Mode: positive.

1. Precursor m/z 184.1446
184.1446, 100 C9H18N3O+ precursor / 139.1232, 19 C8H15N2+ loss of CH3NO / 167.1181, 16 C9H15N2O+ loss of NH3 / 167.1545, 16 / 125.1077, 16 C7H13N2+ loss of C2H5NO / 111.0923, 11 C6H11N2+ loss of C3H7NO / 97.0768, 10 C5H9N2+ loss of C4H9NO / 139.0871, 10 C7H11N2O+ loss of C2H7N / 113.1078, 7 C6H13N2+ loss of C3H5NO / 126.0914, 7 C7H12NO+ loss of C2H6N2 / 166.1338, 6 C9H16N3+ loss of H2O / 138.1022, 6 / 98.0972, 6 C6H12N+ loss of C3H6N2O / 99.0922, 5 C5H11N2+ loss of C4H7NO / 84.0815, 5 C5H10N+ / 96.0812, 5 C6H10N+ loss of C3H8N2O / 125.0713, 5 C6H9N2O+ loss of C3H9N / 141.9835, 5 / 166.0976, 5 / 156.1497, 4 C8H18N3+ loss of CO / 86.0971, 4 C5H12N+ loss of C4H6N2O / 85.0767, 4 C4H9N2+ loss of C5H9NO
Annotation: Ion C9H18N3O+, likely [M+H]+ of C9H17N3O; structure open. (p = 0.77). It comes off at 0.4 min.

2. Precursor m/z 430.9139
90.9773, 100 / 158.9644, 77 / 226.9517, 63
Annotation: Reads as salt cluster ion (C6H6O12Na7+). (p = 0.84). It comes off at 0.4 min.

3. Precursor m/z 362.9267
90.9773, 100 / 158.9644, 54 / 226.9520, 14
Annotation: Reads as salt cluster ion (C5H5O10Na6+). (p = 0.94). It comes off at 0.4 min.

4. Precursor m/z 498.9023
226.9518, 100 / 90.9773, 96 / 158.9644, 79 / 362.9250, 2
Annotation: Reads as salt cluster ion (C7H3O10F6Na6+). (p = 0.96). It comes off at 0.5 min.

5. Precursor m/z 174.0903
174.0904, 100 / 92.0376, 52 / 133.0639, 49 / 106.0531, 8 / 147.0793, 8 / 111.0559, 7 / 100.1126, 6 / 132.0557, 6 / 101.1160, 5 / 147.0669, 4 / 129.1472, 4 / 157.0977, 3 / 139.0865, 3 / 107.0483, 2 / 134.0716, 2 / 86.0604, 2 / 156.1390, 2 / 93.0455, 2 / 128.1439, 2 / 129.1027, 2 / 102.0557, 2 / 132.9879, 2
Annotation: Neutral losses: HCN to 147.0793. By mass alone: 147.0669 C7H7N4+. No formula scored well. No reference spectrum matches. It comes off at 0.5 min.

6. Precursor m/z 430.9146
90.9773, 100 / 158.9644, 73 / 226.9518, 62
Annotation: Reads as salt cluster ion (C6H6O12Na7+). (p = 0.84). It comes off at 0.6 min.

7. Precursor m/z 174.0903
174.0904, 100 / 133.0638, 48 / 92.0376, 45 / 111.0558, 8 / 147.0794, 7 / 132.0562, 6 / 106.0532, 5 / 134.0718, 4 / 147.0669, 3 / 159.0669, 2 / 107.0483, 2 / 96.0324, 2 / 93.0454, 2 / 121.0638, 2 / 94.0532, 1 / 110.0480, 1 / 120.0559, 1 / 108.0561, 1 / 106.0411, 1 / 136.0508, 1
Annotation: Neutral losses: HCN to 147.0794. By mass alone: 147.0669 C7H7N4+, 134.0718 C7H8N3+, 132.0562 C7H6N3+. No formula scored well. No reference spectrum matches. It comes off at 0.6 min.

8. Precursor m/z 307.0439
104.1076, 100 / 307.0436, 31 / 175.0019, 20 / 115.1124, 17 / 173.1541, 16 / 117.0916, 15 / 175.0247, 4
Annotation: Neutral losses: C5H8O4 to 175.0019. By mass alone: 104.1076 C5H14NO+. No formula scored well. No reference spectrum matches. It comes off at 0.8 min.

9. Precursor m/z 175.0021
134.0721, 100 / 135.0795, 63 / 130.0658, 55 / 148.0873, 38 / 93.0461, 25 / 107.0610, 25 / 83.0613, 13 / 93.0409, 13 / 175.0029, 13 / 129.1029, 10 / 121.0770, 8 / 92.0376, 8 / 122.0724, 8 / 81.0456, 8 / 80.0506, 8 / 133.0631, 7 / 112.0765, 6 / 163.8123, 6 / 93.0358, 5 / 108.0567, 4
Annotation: No formula scored well. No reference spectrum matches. It comes off at 0.8 min.

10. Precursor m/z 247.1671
124.0874, 100 C6H10N3+ / 104.1076, 14 / 118.0868, 11 / 148.0870, 4 C8H10N3+ loss of C4H9N3 / 165.1137, 3 / 247.1673, 3 C12H19N6+ precursor / 130.0978, 2
Annotation: Ion formula probably C12H19N6+. (p = 0.74). It comes off at 0.8 min.

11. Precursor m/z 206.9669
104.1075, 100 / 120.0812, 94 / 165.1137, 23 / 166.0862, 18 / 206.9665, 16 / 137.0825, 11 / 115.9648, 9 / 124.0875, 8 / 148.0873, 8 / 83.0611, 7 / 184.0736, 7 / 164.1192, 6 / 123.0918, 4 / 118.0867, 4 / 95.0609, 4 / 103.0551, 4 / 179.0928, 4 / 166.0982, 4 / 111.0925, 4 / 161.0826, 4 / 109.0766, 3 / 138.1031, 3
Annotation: No formula scored well. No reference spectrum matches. It comes off at 0.9 min.

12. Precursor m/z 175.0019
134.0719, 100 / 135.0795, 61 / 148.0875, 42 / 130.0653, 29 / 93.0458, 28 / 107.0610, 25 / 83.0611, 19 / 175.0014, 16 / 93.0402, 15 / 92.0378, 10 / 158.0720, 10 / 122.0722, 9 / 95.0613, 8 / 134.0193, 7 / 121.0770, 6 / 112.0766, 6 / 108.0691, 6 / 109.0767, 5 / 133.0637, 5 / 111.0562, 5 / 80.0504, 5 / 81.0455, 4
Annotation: No formula scored well. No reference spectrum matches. It comes off at 0.9 min.

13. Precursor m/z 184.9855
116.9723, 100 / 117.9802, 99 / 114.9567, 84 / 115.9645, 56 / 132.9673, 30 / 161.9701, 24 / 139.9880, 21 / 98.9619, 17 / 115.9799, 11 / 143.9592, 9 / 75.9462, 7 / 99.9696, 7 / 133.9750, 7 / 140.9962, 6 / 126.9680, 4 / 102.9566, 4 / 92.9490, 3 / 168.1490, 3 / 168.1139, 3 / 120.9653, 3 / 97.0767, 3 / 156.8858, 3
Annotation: Reads as inorganic or metal-containing ion. (p = 0.80). It comes off at 0.9 min.

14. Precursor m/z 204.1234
85.0291, 100 C4H5O2+ / 204.1235, 37 C9H18NO4+ precursor / 145.0498, 15 C6H9O4+ loss of C3H9N / 118.0867, 11 C5H12NO2+ loss of C4H6O2 / 144.1021, 4
Annotation: [M]+ of C9H18NO4; a weak lead is Acetylcarnitine, CC(=O)OC(CC(=O)O)C[N+](C)(C)C or something close to it. (p = 0.57). It comes off at 0.9 min.
Ranked candidates: Acetylcarnitine, CC(=O)OC(CC(=O)O)C[N+](C)(C)C as [M+H]+, p=16%; 4-acetyloxy-4-oxo-1-(trimethylazaniumyl)butan-2-olate, CC(=O)OC(=O)CC([O-])C[N+](C)(C)C as [M+H]+, p=3%; something else, p=81%

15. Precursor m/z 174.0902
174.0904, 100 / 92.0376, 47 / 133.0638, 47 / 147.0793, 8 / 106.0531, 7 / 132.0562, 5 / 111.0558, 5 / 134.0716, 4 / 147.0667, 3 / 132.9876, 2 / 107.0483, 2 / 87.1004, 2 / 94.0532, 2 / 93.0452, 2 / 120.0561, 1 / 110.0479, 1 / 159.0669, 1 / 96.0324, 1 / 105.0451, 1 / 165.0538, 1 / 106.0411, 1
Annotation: Neutral losses: HCN to 147.0793. By mass alone: 134.0716 C7H8N3+, 132.0562 C7H6N3+. No formula scored well. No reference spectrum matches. It comes off at 1.0 min.

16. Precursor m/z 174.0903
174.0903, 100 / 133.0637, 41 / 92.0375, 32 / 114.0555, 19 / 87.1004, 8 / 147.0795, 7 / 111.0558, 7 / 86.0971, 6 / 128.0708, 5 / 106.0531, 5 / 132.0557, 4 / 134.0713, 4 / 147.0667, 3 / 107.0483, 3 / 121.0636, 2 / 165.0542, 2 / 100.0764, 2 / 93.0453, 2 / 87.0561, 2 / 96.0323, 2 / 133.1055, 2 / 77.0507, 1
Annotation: Neutral losses: HCN to 147.0795. By mass alone: 86.0971 C5H12N+. No formula scored well. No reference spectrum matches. It comes off at 1.1 min.

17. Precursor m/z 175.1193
175.1192, 100 C6H15N4O2+ precursor / 116.0710, 86 C5H10NO2+ (*CCCC(N)C(=O)O) / 130.0978, 34 C5H12N3O+ loss of CH3NO / 158.0927, 31 C6H12N3O2+ loss of NH3 / 112.0874, 12 C5H10N3+ loss of CH5NO2 / 157.1087, 6 C6H13N4O+ loss of H2O / 115.0870, 3 / 114.1030, 3
Annotation: [M+H]+ of C6H14N4O2, probably Arginine, NC(N)=NCCCC(N)C(=O)O. Likely class: Carboxylic acids and derivatives. (p = 0.89). It comes off at 1.1 min.
Ranked candidates for C6H14N4O2 [M+H]+: Arginine, NC(N)=NCCCC(N)C(=O)O, p=89%; something else, p=11%

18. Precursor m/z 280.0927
221.0189, 100 C5H11NaO6P+ loss of C3H9N / 104.1075, 70 C5H14NO+ / 215.9120, 49 / 280.0919, 47 C8H20NNaO6P+ precursor / 233.9226, 16 / 86.0970, 15 C5H12N+ / 185.9016, 12 / 228.9792, 10 / 262.1290, 10 / 244.1192, 8 / 171.9224, 8 / 187.9174, 8 / 238.9284, 7 / 203.9125, 7 / 215.9349, 6 / 172.9534, 5 / 84.0818, 5 C5H10N+ / 136.9315, 5 / 154.9424, 4 / 84.9603, 4 / 216.1244, 3 / 197.9263, 3
Annotation: [M+Na]+ of C8H20NO6P; best candidate, uncertain: Glycero-3-phosphocholine, C[N+](C)(C)CCOP(=O)([O-])OCC(O)CO. Likely class: Glycerophospholipids. (p = 0.58). It comes off at 1.2 min.
Ranked candidates for C8H20NO6P [M+Na]+: Glycero-3-phosphocholine, C[N+](C)(C)CCOP(=O)([O-])OCC(O)CO, p=58%; beta-glycerylphosphocholine, C[N+](C)(C)CCOP(=O)([O-])OC(CO)CO, p=9%; something else, p=33%

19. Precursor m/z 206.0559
146.9820, 100 C2H5NaO4P+ loss of C3H9N / 206.0576, 28 C5H14NNaO4P+ precursor / 86.0972, 23 C5H12N+ / 178.0505, 12 / 189.0750, 3 / 113.9643, 2
Annotation: [M+Na]+ of C5H14NO4P, probably Phosphocholine, C[N+](C)(C)CCOP(=O)([O-])O. (p = 0.82). It comes off at 1.2 min.
Ranked candidates for C5H14NO4P [M+Na]+: Phosphocholine, C[N+](C)(C)CCOP(=O)([O-])O, p=82%; something else, p=18%

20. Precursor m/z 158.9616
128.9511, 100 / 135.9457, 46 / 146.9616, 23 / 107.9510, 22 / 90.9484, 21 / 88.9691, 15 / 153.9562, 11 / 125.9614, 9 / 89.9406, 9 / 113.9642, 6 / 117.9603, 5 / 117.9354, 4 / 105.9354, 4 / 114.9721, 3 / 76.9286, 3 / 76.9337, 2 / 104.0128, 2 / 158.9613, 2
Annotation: Reads as inorganic or metal-containing ion. (p = 0.80). It comes off at 1.2 min.

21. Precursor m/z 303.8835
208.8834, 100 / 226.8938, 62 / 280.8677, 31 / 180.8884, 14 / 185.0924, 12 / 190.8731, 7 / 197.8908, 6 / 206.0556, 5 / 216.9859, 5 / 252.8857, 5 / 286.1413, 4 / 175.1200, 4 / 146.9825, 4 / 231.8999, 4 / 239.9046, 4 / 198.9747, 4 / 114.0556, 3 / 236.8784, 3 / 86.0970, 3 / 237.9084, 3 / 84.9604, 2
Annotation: Reads as inorganic or metal-containing ion. (p = 0.80). It comes off at 1.2 min.

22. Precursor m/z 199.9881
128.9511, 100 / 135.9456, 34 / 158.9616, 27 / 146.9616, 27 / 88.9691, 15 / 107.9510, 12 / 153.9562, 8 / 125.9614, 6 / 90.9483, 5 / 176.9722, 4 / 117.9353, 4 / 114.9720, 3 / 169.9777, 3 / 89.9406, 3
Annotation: Reads as inorganic or metal-containing ion. (p = 0.80). It comes off at 1.2 min.

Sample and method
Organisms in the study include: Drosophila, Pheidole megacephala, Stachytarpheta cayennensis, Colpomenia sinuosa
MS platform: Q Exactive
Preparation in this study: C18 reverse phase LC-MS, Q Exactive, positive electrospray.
Sample metadata: material: insect; extract: methanol-water (4:1); latitude and longitude as deposited: 21.63 N, 158.05 W; method: C18 reverse phase, positive mode, Q Exactive
Project: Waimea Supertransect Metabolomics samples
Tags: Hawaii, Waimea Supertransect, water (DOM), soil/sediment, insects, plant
